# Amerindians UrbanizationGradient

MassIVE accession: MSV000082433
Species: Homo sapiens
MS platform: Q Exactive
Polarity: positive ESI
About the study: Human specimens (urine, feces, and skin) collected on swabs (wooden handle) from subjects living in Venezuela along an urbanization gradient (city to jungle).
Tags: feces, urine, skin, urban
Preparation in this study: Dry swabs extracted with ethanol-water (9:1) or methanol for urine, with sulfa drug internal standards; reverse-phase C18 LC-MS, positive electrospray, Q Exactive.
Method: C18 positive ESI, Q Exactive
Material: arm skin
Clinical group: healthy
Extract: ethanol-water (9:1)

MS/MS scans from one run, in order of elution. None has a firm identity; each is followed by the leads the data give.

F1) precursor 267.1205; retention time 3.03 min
strong (>30%): 267.1202 [C12H20NaO5+ precursor]
medium (5-30%): 81.0701 [C6H9+ (C6H11NaO5 lost)] 93.0700 [C7H9+ (C5H11NaO5 lost)] 95.0492 [C6H7O+ (C6H13NaO4 lost)] 99.0441 [C5H7O2+ (C7H13NaO3 lost)] 107.0857 [C8H11+ (C4H9NaO5 lost)] 109.0648 [C7H9O+ (C5H11NaO4 lost)] 121.1014 [C9H13+ (C3H7NaO5 lost)] 123.0804 [C8H11O+ (C4H9NaO4 lost)] 189.1273 191.1067 [C12H15O2+ (H5NaO3 lost)] 209.1170 [C12H17O3+ (H3NaO2 lost)] 231.1380 249.1482
Likely formula C12H20O5 ([M+Na]+, ion C12H20NaO5+). Estimated probability 0.85.

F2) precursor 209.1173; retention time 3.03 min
strong (>30%): 55.0184 [C3H3O+ (C9H14O2 lost)] 84.9599 109.0649 [C7H9O+ (C5H8O2 lost)] 143.9969 145.1013 [C11H13+ (CH2O2 + H2O lost)] 163.1119 [C11H15O+ (CH2O2 lost)] 177.0548 191.1068 [C12H15O2+ (H2O lost)]
medium (5-30%): 83.0494 [C5H7O+ (C7H10O2 lost)] 93.0700 [C7H9+ (C5H8O3 lost)] 102.9704 111.0442 [C6H7O2+ (C6H10O lost)] 121.0649 [C8H9O+ (C4H8O2 lost)] 149.0599 [C9H9O2+ (C3H8O lost)]
Composition C12H17O3+; not identified further. May be an in-source fragment. Estimated probability 0.99.

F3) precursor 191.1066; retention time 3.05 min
strong (>30%): 105.0699 [C8H9+ (C4H6O2 lost)] 105.9631 109.0650 [C7H9O+ (C5H6O lost)] 131.0857 [C10H11+ (C2H4O2 lost)] 133.1013 [C10H13+ (C2H2O2 lost)] 139.9823 145.1013 [C11H13+ (CH2O2 lost)] 163.1119 [C11H15O+ (CO lost)] 167.9771 191.1066 [C12H15O2+ precursor]
medium (5-30%): 116.9663 147.1166 [C11H15+ (CO2 lost)] 173.0966 [C12H13O+ (H2O lost)] 173.1325
Ion formula probably C12H15O2+. Estimated probability 0.78.

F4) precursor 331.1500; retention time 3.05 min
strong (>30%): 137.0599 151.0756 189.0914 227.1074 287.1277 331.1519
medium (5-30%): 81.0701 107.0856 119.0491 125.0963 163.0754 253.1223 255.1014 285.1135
By mass alone: 125.0963 C8H13O+, 107.0856 C8H11+, 81.0701 C6H9+. Ranked ion formulas (unconfirmed): C17H24NaO5+, score 0.08. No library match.

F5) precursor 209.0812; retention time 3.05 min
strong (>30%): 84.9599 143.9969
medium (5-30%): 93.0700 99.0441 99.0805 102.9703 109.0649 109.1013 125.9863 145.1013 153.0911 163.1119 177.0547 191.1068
Composition C11H13O4+; not identified further. Much of the strong signal is not assigned to this ion.

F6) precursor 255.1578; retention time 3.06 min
strong (>30%): 169.0862 [C9H13O3+ (C5H10O lost)]
medium (5-30%): 71.0495 [C4H7O+ (C10H16O3 lost)] 81.0701 [C6H9+ (C8H14O4 lost)] 84.9599 95.0856 [C7H11+ (C7H12O4 lost)] 99.0442 [C5H7O2+ (C9H16O2 lost)] 123.0805 [C8H11O+ (C6H12O3 lost)] 141.0911 [C8H13O2+ (C6H10O2 lost)] 151.0755 [C9H11O2+ (C5H12O2 lost)] 204.9335 209.1540 [C13H21O2+ (CH2O2 lost)] 232.9284 250.9392 255.1584 [C14H23O4+ precursor]
Likely formula C14H22O4 ([M+H]+, ion C14H23O4+). Estimated probability 0.89.

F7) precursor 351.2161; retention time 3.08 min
strong (>30%): 351.2148 [C18H32NaO5+ precursor]
medium (5-30%): 235.0943 [C11H16NaO4+ (C7H16O lost)]
weak (<5%): 95.0858 [C7H11+] 99.0442 [C5H7O2+] 107.0857 [C8H11+] 109.0649 [C7H9O+] 123.0804 [C8H11O+] 125.0962 [C8H13O+] 127.0754 [C7H11O2+] 251.1252 [C12H20NaO4+ (C6H12O lost)] 263.1615 [C14H24NaO3+ (C4H8O2 lost)] 293.1357 [C14H22NaO5+ (C4H10 lost)] 311.1160 333.2044 [C18H30NaO4+ (H2O lost)]
Ion formula probably C18H32NaO5+. Estimated probability 0.61.

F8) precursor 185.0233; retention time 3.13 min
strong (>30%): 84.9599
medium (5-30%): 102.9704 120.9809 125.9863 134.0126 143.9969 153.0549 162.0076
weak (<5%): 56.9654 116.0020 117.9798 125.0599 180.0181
Reads as calcium adduct ion (CaC5H9N2O3+). Estimated probability 0.93.

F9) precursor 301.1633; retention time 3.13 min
strong (>30%): 135.1169 [C10H15+ (C5H10O6 lost)] 163.1120 [C11H15O+ (C4H10O5 lost)] 227.1281 [C12H19O4+ (C3H6O2 lost)] 265.1434 [C15H21O4+ (2 H2O lost)]
medium (5-30%): 93.0701 [C7H9+] 95.0857 [C7H11+] 99.0442 [C5H7O2+] 107.0856 [C8H11+ (C7H14O6 lost)] 121.1013 [C9H13+ (C6H12O6 lost)] 145.1013 [C11H13+ (C4H12O6 lost)] 181.1226 [C11H17O2+ (C4H8O4 lost)] 183.1018 [C10H15O3+ (C5H10O3 lost)] 266.1468 283.1534 [C15H23O5+ (H2O lost)]
Ion formula probably C15H25O6+. Another ion of the same compound would help confirm this. Estimated probability 0.78.

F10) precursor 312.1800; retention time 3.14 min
strong (>30%): 71.0494 [C4H7O+] 81.0703 [C6H9+] 95.0857 [C7H11+] 99.0443 [C5H7O2+] 107.0856 [C8H11+] 123.0804 [C8H11O+ (C8H15NO4 lost)] 125.0963 [C8H13O+ (C8H13NO4 lost)] 127.1120 [C8H15O+ (C8H11NO4 lost)] 151.0392 [C8H7O3+ (C8H19NO2 lost)] 248.9009
medium (5-30%): 93.0700 [C7H9+] 99.0806 [C6H11O+] 165.1277 [C11H17O+ (C5H9NO4 lost)] 266.9113
Ion formula probably C16H26NO5+. This scan alone may not settle the call. Estimated probability 0.81.

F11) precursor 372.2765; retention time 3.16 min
strong (>30%): 99.0442 [C5H7O2+] 135.0806 [C9H11O+] 147.1170 [C11H15+] 215.1436 273.1848 [C18H25O2+ (C2H13NO3 lost)] 291.1951 [C18H27O3+ (C2H11NO2 lost)]
medium (5-30%): 107.0860 [C8H11+] 127.0756 [C7H11O2+] 133.1013 [C10H13+] 137.0961 [C9H13O+] 145.1017 [C11H13+] 197.1324 [C15H17+ (C5H21NO5 lost)] 233.1539 255.1739 [C18H23O+ (C2H15NO4 lost)]
Likely formula C20H34O5 ([M+NH4]+, ion C20H38NO5+). This scan alone may not settle the call. Estimated probability 0.71.

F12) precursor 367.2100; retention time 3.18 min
strong (>30%): 59.0497 [C3H7O+] 367.2103 [C20H31O6+ precursor]
medium (5-30%): 57.0341 [C3H5O+] 99.0443 [C5H7O2+] 117.0912 [C6H13O2+] 175.1332 [C9H19O3+ (C11H12O3 lost)] 225.1103 349.1996 [C20H29O5+ (H2O lost)]
weak (<5%): 71.0497 107.0855 123.0806 135.0805 165.0905 [C10H13O2+] 183.1019
Ion formula probably C20H31O6+. This scan alone may not settle the call. Estimated probability 0.74.

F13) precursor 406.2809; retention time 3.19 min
strong (>30%): 59.0497 [C3H7O+]
medium (5-30%): 55.0549 [C4H7+] 83.0494 [C5H7O+] 89.0599 [C4H9O2+] 99.0442 [C5H7O2+] 101.0598 [C5H9O2+] 109.0651 [C7H9O+] 123.0807 [C8H11O+] 251.1255 343.0382 343.2126 [C18H31O6+ (C2H9NO lost)] 361.0482 406.2802 [C20H40NO7+ precursor]
weak (<5%): 85.0649 [C5H9O+]
Likely formula C20H36O7 ([M+NH4]+, ion C20H40NO7+). Estimated probability 0.75.

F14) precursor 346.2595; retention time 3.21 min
strong (>30%): 60.0449 [C2H6NO+]
medium (5-30%): 99.0443 [C5H7O2+] 139.1116 [C9H15O+] 142.1229 [C8H16NO+] 155.1069 [C9H15O2+ (C9H21NO3 lost)] 160.1337 [C8H18NO2+ (C10H18O3 lost)] 173.1177 [C9H17O3+ (C9H19NO2 lost)] 196.1337 211.1328 214.1438 [C11H20NO3+ (C7H16O2 lost)] 293.2111 [C18H29O3+ (2 H2O + NH3 lost)] 311.2221 [C18H31O4+ (H2O + NH3 lost)] 346.2598 [C18H36NO5+ precursor]
weak (<5%): 232.1552 [C11H22NO4+ (C7H14O lost)]
Ion formula probably C18H36NO5+. Estimated probability 0.84.

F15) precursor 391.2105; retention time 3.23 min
strong (>30%): 149.0236 [C8H5O3+] 391.2106 [C20H32NaO6+ precursor]
medium (5-30%): 57.0704 [C4H9+] 71.0860 [C5H11+] 167.0342 [C8H7O4+] 251.1255 [C12H20NaO4+ (C8H12O2 lost)] 373.1994 [C20H30NaO5+ (H2O lost)]
weak (<5%): 59.0497 89.0599 123.0806 125.0965 137.0597 150.0269 167.0703
Ion formula probably C20H32NaO6+. This scan alone may not settle the call. Estimated probability 0.79.

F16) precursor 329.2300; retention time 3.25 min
strong (>30%): 107.0858 [C8H11+] 123.0806 [C8H11O+] 127.1120 [C8H15O+] 141.0911 [C8H13O2+ (C10H20O3 lost)] 155.1069 [C9H15O2+ (C9H18O3 lost)] 169.0860 [C9H13O3+ (C9H20O2 lost)] 189.1273 193.1593 [C13H21O+ (C5H12O4 lost)] 211.1692 [C13H23O2+ (C5H10O3 lost)] 275.2002 [C18H27O2+ (3 H2O lost)] 315.0862
medium (5-30%): 125.0965 [C8H13O+] 149.0963 [C10H13O+ (C8H20O4 lost)] 293.2112 [C18H29O3+ (2 H2O lost)]
Likely formula C18H32O5 ([M+H]+, ion C18H33O5+). Estimated probability 0.84.

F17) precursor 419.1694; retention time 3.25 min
strong (>30%): 167.0706 [C9H11O3+] 315.0862 [C17H15O6+ (C5H12O2 lost)] 330.1099 [C18H18O6+•]
medium (5-30%): 107.0494 [C7H7O+] 161.0600 [C10H9O2+] 173.0600 [C11H9O2+] 181.0496 [C9H9O4+] 205.0862 [C12H13O3+] 217.0863 [C13H13O3+] 247.0964 [C14H15O4+ (C8H12O4 lost)] 331.1143 343.1182 [C19H19O6+ (C3H8O2 lost)] 351.1236 [C21H19O5+ (CH8O3 lost)] 383.1499 [C22H23O6+ (2 H2O lost)]
[M+H]+ of C22H26O8; probably syringaresinol, COc1cc(C2OCC3C(c4cc(OC)c(O)c(OC)c4)OCC23)cc(OC)c1O or a near isomer. Estimated probability 0.79.
Possible structures for C22H26O8 [M+H]+ (probability): 33% syringaresinol, COc1cc(C2OCC3C(c4cc(OC)c(O)c(OC)c4)OCC23)cc(OC)c1O; 67% not listed

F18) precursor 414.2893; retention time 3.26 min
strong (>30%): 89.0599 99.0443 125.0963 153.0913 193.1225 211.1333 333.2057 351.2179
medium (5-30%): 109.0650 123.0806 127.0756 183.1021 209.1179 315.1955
By mass alone: 127.0756 C7H11O2+, 125.0963 C8H13O+, 123.0806 C8H11O+, 109.0650 C7H9O+, 99.0443 C5H7O2+, 89.0599 C4H9O2+. Possible markers: 89.0599 (polyethylene glycol unit). Formula: undetermined. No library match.

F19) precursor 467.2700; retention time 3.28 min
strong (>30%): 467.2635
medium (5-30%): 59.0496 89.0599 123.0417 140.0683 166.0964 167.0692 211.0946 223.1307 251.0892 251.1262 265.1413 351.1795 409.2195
By mass alone: 89.0599 C4H9O2+, 59.0496 C3H7O+. Possible markers: 89.0599 (polyethylene glycol unit). Formula: undetermined. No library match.

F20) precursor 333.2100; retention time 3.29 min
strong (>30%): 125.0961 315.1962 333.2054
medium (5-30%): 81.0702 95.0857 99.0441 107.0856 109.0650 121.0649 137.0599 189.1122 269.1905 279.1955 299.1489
By mass alone: 121.0649 C8H9O+, 109.0650 C7H9O+, 107.0856 C8H11+, 95.0857 C7H11+, 81.0702 C6H9+. Formula: undetermined. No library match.

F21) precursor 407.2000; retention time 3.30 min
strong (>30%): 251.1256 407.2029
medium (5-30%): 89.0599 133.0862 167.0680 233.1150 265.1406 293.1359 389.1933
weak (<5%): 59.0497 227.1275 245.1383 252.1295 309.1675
By mass alone: 133.0862 C6H13O3+, 89.0599 C4H9O2+. Formula: undetermined. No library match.

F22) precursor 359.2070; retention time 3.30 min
strong (>30%): 55.0548 [C4H7+] 69.0703 [C5H9+] 83.0858 [C6H11+] 97.0650 [C6H9O+] 97.1014 [C7H13+] 99.0442 [C5H7O2+] 111.0805 [C7H11O+] 125.0963 [C8H13O+] 143.0705 [C7H11O3+] 209.1173 [C12H17O3+ (C6H14O4 lost)] 295.1902 [C17H27O4+ (CH2O2 + H2O lost)]
medium (5-30%): 101.0598 [C5H9O2+] 161.0811 [C7H13O4+ (C11H18O3 lost)] 175.0971 [C8H15O4+ (C10H16O3 lost)]
Likely formula C18H30O7 ([M+H]+, ion C18H31O7+). This scan alone may not settle the call. Estimated probability 0.74.

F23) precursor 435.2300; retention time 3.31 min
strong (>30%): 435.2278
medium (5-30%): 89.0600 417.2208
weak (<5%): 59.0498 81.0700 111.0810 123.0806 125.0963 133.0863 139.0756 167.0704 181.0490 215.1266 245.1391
Neutral losses: H2O to 417.2208. By mass alone: 133.0863 C6H13O3+, 125.0963 C8H13O+, 123.0806 C8H11O+, 111.0810 C7H11O+, 89.0600 C4H9O2+, 81.0700 C6H9+, 59.0498 C3H7O+. Possible markers: 133.0863 (polyethylene glycol unit), 89.0600 (polyethylene glycol unit). Formula: undetermined. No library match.

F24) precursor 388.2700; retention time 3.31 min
strong (>30%): 71.0497 [C4H7O+] 89.0599 [C4H9O2+] 99.0443 [C5H7O2+] 109.0651 [C7H9O+] 111.0804 [C7H11O+] 123.0808 [C8H11O+] 125.0961 [C8H13O+] 137.0599 [C8H9O2+] 143.1069 [C8H15O2+] 167.0710 [C9H11O3+] 177.0546 [C10H9O3+] 181.0495 [C9H9O4+] 307.1908 [C18H27O4+ (C2H11NO2 lost)] 325.2029 [C18H29O5+ (C2H9NO lost)]
Ion formula probably C20H38NO6+. Another ion of the same compound would help confirm this. Estimated probability 0.62.

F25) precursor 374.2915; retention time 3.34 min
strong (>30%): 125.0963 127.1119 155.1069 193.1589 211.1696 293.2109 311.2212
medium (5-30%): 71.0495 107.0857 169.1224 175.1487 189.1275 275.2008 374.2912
Ranked ion formulas (unconfirmed): C20H40NO5+, score 0.59. Assuming C20H40NO5+: assigned ions: 311.2212 C18H31O4+, 293.2109 C18H29O3+, 275.2008 C18H27O2+, 211.1696 C13H23O2+, 193.1589 C13H21O+, 189.1275 C13H17O+, 175.1487 C13H19+, 169.1224 C10H17O2+, 155.1069 C9H15O2+, 127.1119 C8H15O+, 125.0963 C8H13O+, 107.0857 C8H11+, 71.0495 C4H7O+. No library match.

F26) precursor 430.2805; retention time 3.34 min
strong (>30%): 85.0651 [C5H9O+] 89.0599 [C4H9O2+] 93.0700 [C7H9+] 99.0442 [C5H7O2+] 107.0857 [C8H11+] 109.0651 [C7H9O+] 123.0806 [C8H11O+] 125.0960 [C8H13O+] 133.0862 [C6H13O3+] 165.0911 [C10H13O2+] 183.1017 [C10H15O3+] 331.1914 [C20H27O4+ (C2H13NO3 lost)] 349.2012 [C20H29O5+ (C2H11NO2 lost)] 377.2338 [C22H33O5+ (2 H2O + NH3 lost)]
Likely formula C22H36O7 ([M+NH4]+, ion C22H40NO7+). This scan alone may not settle the call. Estimated probability 0.83.

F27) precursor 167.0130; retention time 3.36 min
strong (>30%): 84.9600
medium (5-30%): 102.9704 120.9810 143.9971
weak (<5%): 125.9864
Reads as inorganic or metal-containing ion. Estimated probability 0.80.

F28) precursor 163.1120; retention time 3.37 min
strong (>30%): 79.0546 [C6H7+ (C5H8O lost)] 93.0701 [C7H9+ (C4H6O lost)] 107.0857 [C8H11+ (C3H4O lost)] 116.9663 135.1170 [C10H15+ (CO lost)] 139.9824 140.0300 145.1015 [C11H13+ (H2O lost)] 163.1120 [C11H15O+ precursor]
medium (5-30%): 84.9598 100.0246 105.0699 [C8H9+ (C3H6O lost)] 117.0700 [C9H9+ (C2H6O lost)] 131.0493
Composition C11H15O+; not identified further. Estimated probability 0.98.

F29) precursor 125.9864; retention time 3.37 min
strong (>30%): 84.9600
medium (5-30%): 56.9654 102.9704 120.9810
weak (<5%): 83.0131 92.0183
Reads as calcium adduct ion (CaC3H4NO2+). Estimated probability 0.65.
